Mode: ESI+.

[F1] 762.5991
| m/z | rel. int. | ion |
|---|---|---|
| 184.0723 | 100 | C5H15NO4P+ |
| 102.1272 | 25 | C6H16N+ |
| 762.5986 | 11 | C42H85NO8P+ precursor |
| 500.3948 | 11 |  |
| 185.0762 | 7 |  |
Assignment: C42H85NO8P+; most likely C42H84NO8P as [M+H]+. No structure assigned. Class: Glycerophospholipids. Confidence 0.89. Observed at 20.1 min.

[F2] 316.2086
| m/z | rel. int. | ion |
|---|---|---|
| 316.2085 | 100 | C20H30NS+ precursor |
| 138.0366 | 28 | C7H8NS+ |
| 232.1151 | 21 | C14H18NS+ (loss of C6H12) |
| 107.0850 | 13 | C8H11+ |
| 124.0207 | 12 | C6H6NS+ |
| 125.0277 | 8 |  |
| 166.0675 | 7 | C9H12NS+ |
| 126.0365 | 6 | C6H8NS+ |
| 121.1003 | 5 | C9H13+ |
| 81.0695 | 5 | C6H9+ |
| 192.0838 | 5 | C11H14NS+ |
| 191.1784 | 4 | C14H23+ |
| 95.0856 | 4 | C7H11+ |
| 79.0537 | 4 | C6H7+ |
Assignment: Best ion formula, uncertain: C20H30NS+. Confidence 0.51. Observed at 20.5 min.

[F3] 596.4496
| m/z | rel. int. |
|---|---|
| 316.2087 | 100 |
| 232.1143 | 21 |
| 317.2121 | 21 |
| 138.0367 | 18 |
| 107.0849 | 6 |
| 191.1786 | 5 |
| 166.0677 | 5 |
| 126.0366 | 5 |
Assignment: Tentative formulas, best first: C38H62NO2S+, score 0.62. If right, neutral C38H61NO2S, [M+H]+. Assuming C38H62NO2S+: fragment formulas: 316.2087 C20H30NS+, 232.1143 C14H18NS+, 191.1786 C14H23+, 166.0677 C9H12NS+, 138.0367 C7H8NS+, 126.0366 C6H8NS+, 107.0849 C8H11+. Observed at 20.7 min.

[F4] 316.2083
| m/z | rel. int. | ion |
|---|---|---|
| 316.2084 | 100 | C20H30NS+ precursor |
| 138.0367 | 28 | C7H8NS+ |
| 232.1150 | 21 | C14H18NS+ (loss of C6H12) |
| 107.0848 | 12 | C8H11+ |
| 124.0209 | 10 | C6H6NS+ |
| 166.0676 | 8 | C9H12NS+ |
| 125.0284 | 8 |  |
| 126.0364 | 7 | C6H8NS+ |
| 79.0536 | 6 | C6H7+ |
| 191.1788 | 5 | C14H23+ |
| 95.0857 | 5 | C7H11+ |
| 93.0693 | 5 | C7H9+ |
| 121.0998 | 4 | C9H13+ |
| 81.0699 | 4 | C6H9+ |
Assignment: Best ion formula, uncertain: C20H30NS+. Confidence 0.51. Observed at 21.0 min.

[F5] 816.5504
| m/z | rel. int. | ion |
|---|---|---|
| 184.0724 | 100 | C5H15NO4P+ |
| 146.9810 | 19 |  |
| 816.5509 | 16 | C47H79NO8P+ precursor |
| 86.0957 | 7 | C5H12N+ |
| 814.6297 | 5 |  |
| 185.0758 | 4 |  |
| 633.4849 | 4 |  |
Assignment: Best ion formula, uncertain: C47H79NO8P+. Observed at 21.7 min.

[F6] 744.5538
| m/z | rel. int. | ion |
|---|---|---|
| 184.0727 | 100 | C5H15NO4P+ |
| 168.0778 | 22 | C5H15NO3P+ |
| 140.0369 | 20 |  |
| 744.5543 | 15 | C41H79NO8P+ precursor |
| 288.1261 | 12 |  |
| 362.2347 | 9 | C21H32NO4+ |
| 86.0959 | 4 | C5H12N+ |
| 363.2369 | 4 |  |
| 185.0766 | 4 |  |
Assignment: Best ion formula, uncertain: C41H79NO8P+. Class: Glycerophospholipids. Confidence 0.89. Observed at 24.6 min.

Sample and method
Species: Dendrilla (sponge)
Study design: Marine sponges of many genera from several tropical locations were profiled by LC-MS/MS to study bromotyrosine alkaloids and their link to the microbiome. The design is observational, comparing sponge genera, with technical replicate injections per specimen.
Extract: dichloromethane-methanol (1:1)
Method: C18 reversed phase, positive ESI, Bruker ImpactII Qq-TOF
Material: frozen sponge tissue
Setting: Solomon Islands
Study: Mass spec data for marine sponges of disparate phylogeny
Repository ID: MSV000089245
